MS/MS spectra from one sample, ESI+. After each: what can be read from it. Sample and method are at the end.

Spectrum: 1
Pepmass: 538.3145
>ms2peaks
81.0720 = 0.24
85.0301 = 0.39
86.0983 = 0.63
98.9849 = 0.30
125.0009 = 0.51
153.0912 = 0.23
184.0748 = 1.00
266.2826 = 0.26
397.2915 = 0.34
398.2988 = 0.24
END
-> Tentative composition C25H49NO9P+. Retention time: 188 s.
Annotated peaks: 398.2988 C19H45NO5P+; 397.2915 C23H41O5+; 266.2826 C18H36N+; 153.0912 C9H13O2+; 98.9849 H4O4P+; 86.0983 C5H12N+; 85.0301 C4H5O2+

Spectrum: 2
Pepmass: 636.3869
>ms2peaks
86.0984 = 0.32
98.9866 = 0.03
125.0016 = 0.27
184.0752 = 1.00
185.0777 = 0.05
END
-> Tentative composition C31H59NO10P+. Retention time: 191 s.
Annotated peaks: 86.0984 C5H12N+

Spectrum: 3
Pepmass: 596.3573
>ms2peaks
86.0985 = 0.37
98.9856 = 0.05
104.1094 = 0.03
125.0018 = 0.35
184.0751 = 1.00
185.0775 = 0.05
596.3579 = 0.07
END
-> Likely the lipid PC 20:1;O2 (C28H54NO10P, [M+H]+). Retention time: 185 s.
Annotated peaks: 596.3579 C28H55NO10P+ precursor; 98.9856 H4O4P+

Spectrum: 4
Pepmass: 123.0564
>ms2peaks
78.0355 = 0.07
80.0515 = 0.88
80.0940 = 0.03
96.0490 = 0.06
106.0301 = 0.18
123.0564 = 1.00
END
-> Ion formula C6H7N2O+; adduct and structure open. This scan alone may not settle the call. Retention time: 198 s.

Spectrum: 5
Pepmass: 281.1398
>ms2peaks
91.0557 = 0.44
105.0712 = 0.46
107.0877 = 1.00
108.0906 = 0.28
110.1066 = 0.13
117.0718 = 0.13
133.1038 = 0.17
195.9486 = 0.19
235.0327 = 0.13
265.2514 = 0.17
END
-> Tentative composition C15H21O5+. Much of the strong signal is not assigned to this ion. Retention time: 170 s.

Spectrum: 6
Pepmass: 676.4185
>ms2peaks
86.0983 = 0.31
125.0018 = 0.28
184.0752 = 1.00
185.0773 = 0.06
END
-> Tentatively the lipid PC 26:3;O2 (C34H62NO10P, [M+H]+). Retention time: 194 s.
Annotated peaks: 86.0983 C5H12N+

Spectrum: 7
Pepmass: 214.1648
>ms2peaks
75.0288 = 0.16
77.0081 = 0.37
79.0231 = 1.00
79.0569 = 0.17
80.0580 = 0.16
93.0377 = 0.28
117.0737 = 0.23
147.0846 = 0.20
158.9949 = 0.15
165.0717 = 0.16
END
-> Not annotated. Retention time: 159 s.

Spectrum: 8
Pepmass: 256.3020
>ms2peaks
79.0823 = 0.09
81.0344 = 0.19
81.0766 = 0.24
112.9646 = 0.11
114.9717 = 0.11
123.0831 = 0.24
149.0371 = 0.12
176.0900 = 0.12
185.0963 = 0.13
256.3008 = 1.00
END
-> Tentative composition C17H38N+. This scan alone may not settle the call. Retention time: 195 s.

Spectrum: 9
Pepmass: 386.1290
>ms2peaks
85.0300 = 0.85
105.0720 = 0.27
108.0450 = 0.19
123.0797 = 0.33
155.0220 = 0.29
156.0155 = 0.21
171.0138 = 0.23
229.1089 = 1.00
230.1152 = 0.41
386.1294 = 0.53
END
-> Likely formula C18H19N5O3S ([M+H]+, ion C18H20N5O3S+). This scan alone may not settle the call. Retention time: 165 s.
Annotated peaks: 386.1294 C18H20N5O3S+ precursor; 229.1089 C12H13N4O+; 123.0797 C8H11O+; 108.0450 C6H6NO+; 105.0720 C5H13S+; 85.0300 C4H5O2+
Structure candidates for C18H19N5O3S [M+H]+, most likely first: COc1ccc(C)c(Nc2nccnc2NS(=O)(=O)c2cccc(N)c2)c1 (0.14); Nc1ccc(S(=O)(=O)Nc2nc3ccccc3nc2N2CCOCC2)cc1 (0.06); not listed (0.80)

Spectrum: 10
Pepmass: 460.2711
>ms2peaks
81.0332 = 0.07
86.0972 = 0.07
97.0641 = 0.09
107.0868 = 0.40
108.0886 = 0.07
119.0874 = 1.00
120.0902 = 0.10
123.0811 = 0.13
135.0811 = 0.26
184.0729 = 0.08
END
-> Tentative composition C26H38NO6+. Retention time: 171 s.
Annotated peaks: 135.0811 C9H11O+; 123.0811 C8H11O+; 119.0874 C9H11+; 107.0868 C8H11+; 97.0641 C6H9O+; 86.0972 C5H12N+; 81.0332 C5H5O+

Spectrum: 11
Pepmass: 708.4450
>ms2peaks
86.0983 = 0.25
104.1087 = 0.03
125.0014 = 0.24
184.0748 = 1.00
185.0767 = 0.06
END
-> Tentative composition C35H67NO11P+. Retention time: 192 s.
Annotated peaks: 86.0983 C5H12N+

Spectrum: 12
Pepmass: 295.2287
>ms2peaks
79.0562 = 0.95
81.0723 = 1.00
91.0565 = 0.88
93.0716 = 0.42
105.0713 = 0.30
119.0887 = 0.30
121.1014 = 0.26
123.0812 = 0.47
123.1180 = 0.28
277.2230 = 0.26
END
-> Tentative composition C18H31O3+. Much of the strong signal is not assigned to this ion. Retention time: 172 s.

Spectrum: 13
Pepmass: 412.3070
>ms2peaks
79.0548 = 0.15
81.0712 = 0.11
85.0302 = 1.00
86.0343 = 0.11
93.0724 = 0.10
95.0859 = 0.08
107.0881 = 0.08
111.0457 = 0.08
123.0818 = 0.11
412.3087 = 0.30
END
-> Tentative composition C23H42NO5+. Retention time: 161 s.
Annotated peaks: 412.3087 C23H42NO5+ precursor; 123.0818 C8H11O+; 111.0457 C6H7O2+; 95.0859 C7H11+; 85.0302 C4H5O2+; 81.0712 C6H9+; 79.0548 C6H7+

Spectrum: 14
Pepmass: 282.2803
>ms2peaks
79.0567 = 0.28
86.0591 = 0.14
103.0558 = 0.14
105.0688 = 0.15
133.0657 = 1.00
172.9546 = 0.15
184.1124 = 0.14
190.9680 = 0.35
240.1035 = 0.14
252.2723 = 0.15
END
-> Tentative composition C18H36NO+. This scan alone may not settle the call. Much of the strong signal is not assigned to this ion. Retention time: 176 s.

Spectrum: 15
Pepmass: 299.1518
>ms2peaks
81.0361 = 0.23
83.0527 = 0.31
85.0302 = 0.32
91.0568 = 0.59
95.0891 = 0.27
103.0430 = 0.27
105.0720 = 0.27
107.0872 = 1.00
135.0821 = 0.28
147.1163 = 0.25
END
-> Tentative composition C15H23O6+. This scan alone may not settle the call. Much of the strong signal is not assigned to this ion. Retention time: 170 s.

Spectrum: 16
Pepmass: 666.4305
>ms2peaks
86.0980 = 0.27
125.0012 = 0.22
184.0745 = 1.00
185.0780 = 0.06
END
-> Tentatively the lipid PC 25:1;O2 (C33H64NO10P, [M+H]+). Retention time: 197 s.
Annotated peaks: 86.0980 C5H12N+

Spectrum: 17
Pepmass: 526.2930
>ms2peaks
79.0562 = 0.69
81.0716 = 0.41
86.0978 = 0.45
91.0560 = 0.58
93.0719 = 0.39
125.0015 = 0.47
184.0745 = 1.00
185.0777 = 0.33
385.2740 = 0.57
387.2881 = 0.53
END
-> Tentative composition C27H45NO7P+. Retention time: 181 s.
Annotated peaks: 387.2881 C25H39O3+; 385.2740 C25H37O3+; 91.0560 C7H7+; 86.0978 C5H12N+; 81.0716 C6H9+; 79.0562 C6H7+

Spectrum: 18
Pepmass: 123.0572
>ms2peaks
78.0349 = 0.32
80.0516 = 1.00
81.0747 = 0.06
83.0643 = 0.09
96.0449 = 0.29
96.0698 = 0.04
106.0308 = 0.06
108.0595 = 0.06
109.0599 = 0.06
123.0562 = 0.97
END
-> Mass differences fit HNCO to 80.0516, CH3NO to 78.0349. Retention time: 160 s.

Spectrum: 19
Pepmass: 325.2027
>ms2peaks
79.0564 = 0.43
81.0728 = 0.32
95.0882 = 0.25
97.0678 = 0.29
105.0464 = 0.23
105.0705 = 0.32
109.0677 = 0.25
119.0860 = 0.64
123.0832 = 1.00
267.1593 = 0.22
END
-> Tentative composition C18H29O5+. This scan alone may not settle the call. Much of the strong signal is not assigned to this ion. Retention time: 164 s.

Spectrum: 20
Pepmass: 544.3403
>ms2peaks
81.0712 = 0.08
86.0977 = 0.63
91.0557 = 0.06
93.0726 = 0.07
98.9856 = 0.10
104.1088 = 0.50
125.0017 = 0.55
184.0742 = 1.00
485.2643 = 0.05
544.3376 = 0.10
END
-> Tentatively the lipid LPC 20:4 (C28H50NO7P, [M+H]+). Retention time: 183 s.
Annotated peaks: 544.3376 C28H51NO7P+ precursor; 485.2643 C25H42O7P+ loss of C3H9N; 104.1088 C5H14NO+; 98.9856 H4O4P+; 91.0557 C7H7+; 86.0977 C5H12N+; 81.0712 C6H9+

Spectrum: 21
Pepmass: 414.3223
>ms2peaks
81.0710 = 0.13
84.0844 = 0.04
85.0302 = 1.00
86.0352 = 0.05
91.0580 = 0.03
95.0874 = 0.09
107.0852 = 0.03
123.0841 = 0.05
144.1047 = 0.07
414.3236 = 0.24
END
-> Tentative composition C23H44NO5+. Retention time: 165 s.
Annotated peaks: 414.3236 C23H44NO5+ precursor; 95.0874 C7H11+; 85.0302 C4H5O2+; 81.0710 C6H9+

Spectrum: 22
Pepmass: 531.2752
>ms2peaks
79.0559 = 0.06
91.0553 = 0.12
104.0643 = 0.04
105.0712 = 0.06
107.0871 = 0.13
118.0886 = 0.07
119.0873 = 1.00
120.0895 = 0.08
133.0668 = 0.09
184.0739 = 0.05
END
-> Fragments with one fitting formula: 107.0871 C8H11+, 79.0559 C6H7+. Retention time: 171 s.

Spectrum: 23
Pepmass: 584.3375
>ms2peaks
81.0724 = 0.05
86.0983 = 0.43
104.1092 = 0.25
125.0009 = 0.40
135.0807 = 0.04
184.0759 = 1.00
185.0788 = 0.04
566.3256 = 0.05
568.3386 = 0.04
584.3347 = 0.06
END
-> Tentatively the lipid LPC 22:6;O (C30H50NO8P, [M+H]+). Retention time: 163 s.
Annotated peaks: 584.3347 C30H51NO8P+ precursor; 566.3256 C30H49NO7P+ loss of H2O; 184.0759 C12H10NO+; 86.0983 C5H12N+

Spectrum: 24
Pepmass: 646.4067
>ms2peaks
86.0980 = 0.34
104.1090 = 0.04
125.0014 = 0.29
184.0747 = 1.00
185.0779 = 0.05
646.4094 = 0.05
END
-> Tentative composition C33H61NO9P+. Retention time: 198 s.
Annotated peaks: 646.4094 C33H61NO9P+ precursor; 86.0980 C5H12N+

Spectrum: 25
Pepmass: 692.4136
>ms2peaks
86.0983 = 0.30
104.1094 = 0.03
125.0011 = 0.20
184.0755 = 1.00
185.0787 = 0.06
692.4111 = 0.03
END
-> Likely formula C34H62NO11P ([M+H]+, ion C34H63NO11P+). Likely class: Glycerophospholipids. Retention time: 190 s.
Annotated peaks: 692.4111 C34H63NO11P+ precursor; 86.0983 C5H12N+

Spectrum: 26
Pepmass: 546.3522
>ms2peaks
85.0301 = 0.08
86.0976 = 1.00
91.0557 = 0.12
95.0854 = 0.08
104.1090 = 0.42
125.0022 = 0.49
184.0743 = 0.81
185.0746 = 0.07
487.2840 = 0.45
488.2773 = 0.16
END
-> Likely the lipid LPC 18:0 (C26H54NO7P, [M+Na]+). Retention time: 197 s.
Annotated peaks: 488.2773 C22H44NNaO7P+ loss of C4H10; 487.2840 C23H45NaO7P+ loss of C3H9N; 95.0854 C7H11+; 91.0557 C7H7+; 86.0976 C5H12N+; 85.0301 C4H5O2+

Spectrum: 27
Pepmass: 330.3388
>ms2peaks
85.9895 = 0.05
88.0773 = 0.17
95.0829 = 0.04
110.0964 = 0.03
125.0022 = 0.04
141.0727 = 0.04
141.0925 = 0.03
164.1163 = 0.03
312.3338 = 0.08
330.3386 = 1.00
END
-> Tentative composition C20H44NO2+. This scan alone may not settle the call. Retention time: 178 s.

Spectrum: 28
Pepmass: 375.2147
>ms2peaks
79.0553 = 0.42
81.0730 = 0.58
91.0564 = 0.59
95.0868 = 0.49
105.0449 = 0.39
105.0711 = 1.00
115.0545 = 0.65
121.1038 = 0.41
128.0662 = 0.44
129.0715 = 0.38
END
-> Ion formula C22H31O5+; adduct and structure open. This scan alone may not settle the call. Much of the strong signal is not assigned to this ion. Retention time: 159 s.

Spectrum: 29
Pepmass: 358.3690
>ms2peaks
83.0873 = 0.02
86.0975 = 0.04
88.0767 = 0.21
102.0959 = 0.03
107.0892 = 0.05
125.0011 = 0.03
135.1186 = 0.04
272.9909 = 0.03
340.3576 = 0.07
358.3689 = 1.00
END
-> Tentative composition C22H48NO2+. This scan alone may not settle the call. Retention time: 198 s.
Annotated peaks: 358.3689 C22H48NO2+ precursor; 340.3576 C22H46NO+ loss of H2O; 135.1186 C10H15+; 88.0767 C4H10NO+; 86.0975 C5H12N+; 83.0873 C6H11+

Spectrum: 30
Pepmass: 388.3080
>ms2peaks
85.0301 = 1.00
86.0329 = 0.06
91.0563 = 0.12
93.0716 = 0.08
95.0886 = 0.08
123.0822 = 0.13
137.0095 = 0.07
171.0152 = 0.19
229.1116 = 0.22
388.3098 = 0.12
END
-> Tentative composition C21H42NO5+. Retention time: 162 s.
Annotated peaks: 388.3098 C21H42NO5+ precursor; 123.0822 C8H11O+; 93.0716 C7H9+; 85.0301 C4H5O2+

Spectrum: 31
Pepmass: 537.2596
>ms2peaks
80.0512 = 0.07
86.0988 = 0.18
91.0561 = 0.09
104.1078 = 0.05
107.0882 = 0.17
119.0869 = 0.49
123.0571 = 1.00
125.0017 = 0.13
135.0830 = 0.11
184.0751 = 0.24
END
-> Fragments with one fitting formula: 104.1078 C5H14NO+, 80.0512 C5H6N+. Retention time: 170 s.

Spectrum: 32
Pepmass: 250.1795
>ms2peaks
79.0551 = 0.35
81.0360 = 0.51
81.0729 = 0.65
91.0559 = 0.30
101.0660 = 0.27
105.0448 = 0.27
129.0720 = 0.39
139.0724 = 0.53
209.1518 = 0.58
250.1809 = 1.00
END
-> Ion formula C13H25NNaO2+; adduct and structure open. This ion alone may not settle the call. Retention time: 158 s.

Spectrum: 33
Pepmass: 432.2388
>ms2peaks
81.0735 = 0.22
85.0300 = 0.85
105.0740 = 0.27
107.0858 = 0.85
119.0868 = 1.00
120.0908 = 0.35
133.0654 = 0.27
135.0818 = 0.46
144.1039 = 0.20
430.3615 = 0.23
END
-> Ion formula C24H34NO6+; adduct and structure open. This scan alone may not settle the call. Retention time: 174 s.
Annotated peaks: 135.0818 C9H11O+; 133.0654 C9H9O+; 119.0868 C9H11+; 107.0858 C8H11+; 85.0300 C4H5O2+

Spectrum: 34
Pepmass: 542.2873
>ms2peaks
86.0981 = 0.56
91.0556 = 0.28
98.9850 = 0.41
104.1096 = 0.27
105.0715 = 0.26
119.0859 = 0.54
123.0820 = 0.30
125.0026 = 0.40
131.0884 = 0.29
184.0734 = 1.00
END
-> Fragments with one fitting formula: 86.0981 C5H12N+. Retention time: 169 s.

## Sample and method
Sample origin: Mus musculus
Mass spectrometer: maXis
Material: heart tissue
Health: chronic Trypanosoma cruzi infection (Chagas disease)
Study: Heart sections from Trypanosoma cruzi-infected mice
